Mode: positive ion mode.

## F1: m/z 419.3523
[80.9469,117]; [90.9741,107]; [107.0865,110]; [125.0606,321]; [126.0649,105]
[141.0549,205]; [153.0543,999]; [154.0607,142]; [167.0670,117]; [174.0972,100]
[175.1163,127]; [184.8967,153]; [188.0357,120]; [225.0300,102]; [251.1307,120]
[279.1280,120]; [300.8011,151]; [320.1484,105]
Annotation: Ion formula probably C27H47O3+. tR 9.8 min.
Assigned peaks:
  107.0865 C8H11+
  125.0606 C7H9O2+
  141.0549 C7H9O3+
  153.0543 C8H9O3+

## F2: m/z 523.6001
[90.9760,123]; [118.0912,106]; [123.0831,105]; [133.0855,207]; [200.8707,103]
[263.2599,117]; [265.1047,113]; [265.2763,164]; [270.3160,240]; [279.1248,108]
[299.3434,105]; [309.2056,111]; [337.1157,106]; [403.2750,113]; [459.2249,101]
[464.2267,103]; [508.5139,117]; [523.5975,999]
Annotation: Ion formula probably C36H76N+. The selected precursor is its M+1 isotope peak. tR 10.5 min.

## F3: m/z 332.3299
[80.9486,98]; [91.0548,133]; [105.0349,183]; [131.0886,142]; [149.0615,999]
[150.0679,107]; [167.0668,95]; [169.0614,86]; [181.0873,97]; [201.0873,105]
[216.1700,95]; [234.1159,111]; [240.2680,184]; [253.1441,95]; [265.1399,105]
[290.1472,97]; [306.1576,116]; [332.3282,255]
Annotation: Ion formula probably C23H42N+. Some main peaks are unassigned, so the spectrum may be mixed. tR 12.0 min.

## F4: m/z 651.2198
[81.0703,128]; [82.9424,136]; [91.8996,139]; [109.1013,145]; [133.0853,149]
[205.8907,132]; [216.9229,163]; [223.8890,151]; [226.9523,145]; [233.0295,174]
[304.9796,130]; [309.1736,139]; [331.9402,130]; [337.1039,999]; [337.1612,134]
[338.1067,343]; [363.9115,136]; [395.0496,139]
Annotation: By mass alone: 109.1013 C8H13+, 81.0703 C6H9+. tR 12.0 min.

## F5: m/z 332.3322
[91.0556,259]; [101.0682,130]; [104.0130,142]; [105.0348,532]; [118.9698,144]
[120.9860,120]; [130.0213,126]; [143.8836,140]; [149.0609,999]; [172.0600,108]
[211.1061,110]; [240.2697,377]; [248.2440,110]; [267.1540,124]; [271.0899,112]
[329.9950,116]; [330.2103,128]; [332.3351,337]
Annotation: Ion formula probably C23H42N+. Some main peaks are unassigned, so the spectrum may be mixed. tR 12.7 min.

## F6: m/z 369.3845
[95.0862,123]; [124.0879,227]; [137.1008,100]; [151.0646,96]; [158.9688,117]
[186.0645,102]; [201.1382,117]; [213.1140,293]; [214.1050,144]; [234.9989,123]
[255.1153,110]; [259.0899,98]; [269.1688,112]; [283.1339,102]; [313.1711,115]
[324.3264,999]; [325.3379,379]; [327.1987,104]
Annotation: Ion formula probably C23H49N2O+. Some main peaks are unassigned, so the spectrum may be mixed. tR 13.2 min.

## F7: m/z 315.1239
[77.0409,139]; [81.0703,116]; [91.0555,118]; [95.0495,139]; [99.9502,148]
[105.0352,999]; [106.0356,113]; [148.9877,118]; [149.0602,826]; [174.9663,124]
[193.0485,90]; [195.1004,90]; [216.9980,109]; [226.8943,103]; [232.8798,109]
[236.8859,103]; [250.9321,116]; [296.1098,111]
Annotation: Ion formula C18H19O5+; adduct and structure open. Some main peaks are unassigned, so the spectrum may be mixed. tR 13.8 min.

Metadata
Organism: Porites
MS platform: maXis
Study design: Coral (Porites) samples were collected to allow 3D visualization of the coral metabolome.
Material: coral tissue
Project: 3D Coral Metabolomics
Repository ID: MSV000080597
